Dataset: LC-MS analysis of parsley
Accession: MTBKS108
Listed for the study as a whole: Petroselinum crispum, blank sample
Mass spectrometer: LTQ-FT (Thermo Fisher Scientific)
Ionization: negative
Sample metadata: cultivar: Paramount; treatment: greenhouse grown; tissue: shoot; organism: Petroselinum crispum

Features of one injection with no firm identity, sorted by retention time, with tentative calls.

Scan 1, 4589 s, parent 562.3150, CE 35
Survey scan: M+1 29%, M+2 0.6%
502.295 : 100 = C25H45NO7P- loss of C2H4O2
269.213 : 4
Result: Tentative composition C27H49NO9P-.

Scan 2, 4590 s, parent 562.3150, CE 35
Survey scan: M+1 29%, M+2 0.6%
503.293 : 57
502.295 : 100 = C25H45NO7P- loss of C2H4O2
431.263 : 9
269.100 : 41
Result: Tentative composition C27H49NO9P-. A better scan would help confirm this.

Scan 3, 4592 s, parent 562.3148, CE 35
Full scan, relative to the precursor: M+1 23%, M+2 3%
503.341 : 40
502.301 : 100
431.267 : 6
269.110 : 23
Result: Tentative composition C27H49NO9P-. A better scan would help confirm this.
